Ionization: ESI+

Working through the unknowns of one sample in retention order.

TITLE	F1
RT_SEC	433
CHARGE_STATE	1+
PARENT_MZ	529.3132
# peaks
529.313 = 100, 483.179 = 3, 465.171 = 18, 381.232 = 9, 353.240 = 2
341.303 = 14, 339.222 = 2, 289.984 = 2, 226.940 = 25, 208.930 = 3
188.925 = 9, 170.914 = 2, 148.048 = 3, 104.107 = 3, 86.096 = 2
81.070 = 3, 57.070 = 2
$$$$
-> Low-mass fragments fit 104.107 C5H14NO+, 86.096 C5H12N+, 81.070 C6H9+, 57.070 C4H9+.

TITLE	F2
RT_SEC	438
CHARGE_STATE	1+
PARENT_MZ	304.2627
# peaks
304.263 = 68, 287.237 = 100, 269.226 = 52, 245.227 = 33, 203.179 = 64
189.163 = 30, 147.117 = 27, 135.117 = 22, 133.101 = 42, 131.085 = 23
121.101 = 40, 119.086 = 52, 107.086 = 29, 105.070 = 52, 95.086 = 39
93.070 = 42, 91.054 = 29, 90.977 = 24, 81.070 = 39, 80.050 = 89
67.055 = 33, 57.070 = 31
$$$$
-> Likely the lipid FA 20:4 amide (C20H33NO, [M+H]+). (p = 0.78)

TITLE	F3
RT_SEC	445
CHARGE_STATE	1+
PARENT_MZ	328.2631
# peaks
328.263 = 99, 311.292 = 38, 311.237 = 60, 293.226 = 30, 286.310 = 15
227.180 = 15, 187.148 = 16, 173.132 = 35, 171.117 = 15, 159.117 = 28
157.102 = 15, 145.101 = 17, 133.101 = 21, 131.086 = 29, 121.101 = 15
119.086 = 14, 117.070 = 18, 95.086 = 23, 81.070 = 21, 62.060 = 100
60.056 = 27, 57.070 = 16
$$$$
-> Tentatively the lipid FA 22:6 amide (C22H33NO, [M+H]+). (p = 0.61)

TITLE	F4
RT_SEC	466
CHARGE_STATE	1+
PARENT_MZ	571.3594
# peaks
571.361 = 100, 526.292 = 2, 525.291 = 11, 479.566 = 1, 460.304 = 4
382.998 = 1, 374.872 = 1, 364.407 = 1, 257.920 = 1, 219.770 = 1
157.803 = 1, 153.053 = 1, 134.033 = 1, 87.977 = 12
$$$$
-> Tentative composition C32H52NaO7+. This ion alone may not settle the call.

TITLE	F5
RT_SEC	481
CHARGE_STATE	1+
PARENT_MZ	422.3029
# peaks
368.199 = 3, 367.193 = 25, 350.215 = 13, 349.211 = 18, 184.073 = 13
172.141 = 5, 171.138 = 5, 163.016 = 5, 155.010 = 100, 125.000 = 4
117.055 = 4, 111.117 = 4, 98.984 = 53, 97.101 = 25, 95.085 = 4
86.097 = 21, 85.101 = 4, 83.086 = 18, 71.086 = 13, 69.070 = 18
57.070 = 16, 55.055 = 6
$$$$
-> Candidate ion formulas, none certain: C21H45NO5P+ (80% of fragment height). Low-mass fragments fit 97.101 C7H13+, 86.097 C5H12N+, 83.086 C6H11+, 69.070 C5H9+, 57.070 C4H9+.

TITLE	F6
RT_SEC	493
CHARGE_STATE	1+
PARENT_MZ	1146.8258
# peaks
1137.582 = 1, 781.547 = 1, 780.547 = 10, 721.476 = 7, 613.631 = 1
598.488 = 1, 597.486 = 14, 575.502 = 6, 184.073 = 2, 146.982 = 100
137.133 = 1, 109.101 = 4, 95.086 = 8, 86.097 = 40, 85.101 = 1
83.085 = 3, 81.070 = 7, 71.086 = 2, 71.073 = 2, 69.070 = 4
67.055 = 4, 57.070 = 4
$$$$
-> Low-mass fragments fit 95.086 C7H11+, 86.097 C5H12N+, 81.070 C6H9+.

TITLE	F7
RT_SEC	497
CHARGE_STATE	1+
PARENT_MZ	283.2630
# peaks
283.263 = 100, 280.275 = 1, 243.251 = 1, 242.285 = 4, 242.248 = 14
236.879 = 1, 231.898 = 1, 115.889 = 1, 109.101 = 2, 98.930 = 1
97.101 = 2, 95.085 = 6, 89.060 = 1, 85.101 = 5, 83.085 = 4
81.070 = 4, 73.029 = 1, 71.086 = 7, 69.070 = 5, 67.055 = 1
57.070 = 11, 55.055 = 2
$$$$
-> Composition C18H35O2+; not identified further. (p = 1.00).
Possible structures for C18H36O3 [M+H-H2O]+ (probability): 14% 2-Hydroxyethyl palmitate, CCCCCCCCCCCCCCCC(=O)OCCO | 86% other

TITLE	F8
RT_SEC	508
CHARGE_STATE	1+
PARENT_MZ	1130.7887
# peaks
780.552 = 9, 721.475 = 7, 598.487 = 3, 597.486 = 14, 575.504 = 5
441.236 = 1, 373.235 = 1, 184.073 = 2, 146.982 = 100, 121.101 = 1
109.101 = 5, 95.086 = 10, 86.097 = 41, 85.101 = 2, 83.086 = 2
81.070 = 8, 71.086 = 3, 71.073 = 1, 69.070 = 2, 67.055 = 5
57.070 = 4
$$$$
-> Low-mass fragments fit 95.086 C7H11+, 86.097 C5H12N+, 81.070 C6H9+, 67.055 C5H7+.

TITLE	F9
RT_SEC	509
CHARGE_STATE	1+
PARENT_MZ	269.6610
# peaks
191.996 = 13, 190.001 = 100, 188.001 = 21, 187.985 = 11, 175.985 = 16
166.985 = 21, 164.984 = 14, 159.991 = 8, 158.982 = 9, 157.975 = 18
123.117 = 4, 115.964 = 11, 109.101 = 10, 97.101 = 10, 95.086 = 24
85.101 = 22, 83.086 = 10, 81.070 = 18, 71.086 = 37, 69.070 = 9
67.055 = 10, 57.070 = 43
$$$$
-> Low-mass fragments fit 69.070 C5H9+, 67.055 C5H7+, 57.070 C4H9+.

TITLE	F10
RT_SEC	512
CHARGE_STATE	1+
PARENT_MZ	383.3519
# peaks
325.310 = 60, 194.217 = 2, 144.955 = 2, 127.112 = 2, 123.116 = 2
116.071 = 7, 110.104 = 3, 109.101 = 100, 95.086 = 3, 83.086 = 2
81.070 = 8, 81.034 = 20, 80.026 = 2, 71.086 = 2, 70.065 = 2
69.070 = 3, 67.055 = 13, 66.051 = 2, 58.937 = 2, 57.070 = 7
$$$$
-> Ion C24H47O3+, likely [M+H]+ of C24H46O3; structure open. Likely class: Fatty Acyls. (p = 0.87)

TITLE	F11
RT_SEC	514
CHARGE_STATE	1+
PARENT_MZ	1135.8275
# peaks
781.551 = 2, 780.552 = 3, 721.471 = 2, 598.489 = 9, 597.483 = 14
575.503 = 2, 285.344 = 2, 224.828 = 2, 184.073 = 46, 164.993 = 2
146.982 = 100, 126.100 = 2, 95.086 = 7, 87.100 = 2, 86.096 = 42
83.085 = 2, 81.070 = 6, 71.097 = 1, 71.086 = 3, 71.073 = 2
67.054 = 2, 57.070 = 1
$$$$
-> Low-mass fragments fit 95.086 C7H11+, 86.096 C5H12N+, 81.070 C6H9+.

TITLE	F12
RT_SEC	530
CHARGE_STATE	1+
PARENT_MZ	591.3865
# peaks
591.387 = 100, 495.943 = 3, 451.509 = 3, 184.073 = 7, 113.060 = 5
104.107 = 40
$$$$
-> Low-mass fragments fit 113.060 C6H9O2+, 104.107 C5H14NO+. Possible markers: 104.107 (choline).

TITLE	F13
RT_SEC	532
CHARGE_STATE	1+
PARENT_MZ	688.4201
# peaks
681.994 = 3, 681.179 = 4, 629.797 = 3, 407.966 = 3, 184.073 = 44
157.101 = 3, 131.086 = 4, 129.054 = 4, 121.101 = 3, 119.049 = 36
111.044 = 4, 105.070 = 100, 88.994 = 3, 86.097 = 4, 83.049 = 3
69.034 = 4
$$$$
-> Candidate ion formulas, none certain: C42H58NO7+ (81% of fragment height). Low-mass fragments fit 105.070 C8H9+.

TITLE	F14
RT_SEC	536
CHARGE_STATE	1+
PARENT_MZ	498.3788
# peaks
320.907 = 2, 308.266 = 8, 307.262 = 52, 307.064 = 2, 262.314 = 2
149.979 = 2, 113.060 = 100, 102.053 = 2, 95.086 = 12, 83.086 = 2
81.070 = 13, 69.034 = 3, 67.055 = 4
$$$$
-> Tentative composition C28H52NO6+. (p = 0.82)

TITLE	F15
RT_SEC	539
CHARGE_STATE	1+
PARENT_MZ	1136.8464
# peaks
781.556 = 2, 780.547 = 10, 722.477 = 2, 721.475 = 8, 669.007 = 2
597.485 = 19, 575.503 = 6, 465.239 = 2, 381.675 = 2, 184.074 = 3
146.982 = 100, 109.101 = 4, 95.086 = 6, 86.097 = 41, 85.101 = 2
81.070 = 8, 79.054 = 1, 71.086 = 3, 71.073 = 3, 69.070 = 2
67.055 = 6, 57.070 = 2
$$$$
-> Low-mass fragments fit 95.086 C7H11+, 86.097 C5H12N+, 81.070 C6H9+, 67.055 C5H7+.

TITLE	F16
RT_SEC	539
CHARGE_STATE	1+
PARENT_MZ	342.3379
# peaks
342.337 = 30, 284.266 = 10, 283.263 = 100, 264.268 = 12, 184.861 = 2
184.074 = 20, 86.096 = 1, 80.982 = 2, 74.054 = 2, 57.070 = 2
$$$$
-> [M]+ of C21H44NO2; a weak lead is hexadecanoylcholine, CCCCCCCCCCCCCCCC(=O)OCC[N+](C)(C)C or something close to it. Likely class: Organonitrogen compounds. (p = 0.65).
Possible structures for C21H44NO2 [M]+ (probability): 65% hexadecanoylcholine, CCCCCCCCCCCCCCCC(=O)OCC[N+](C)(C)C | 35% other
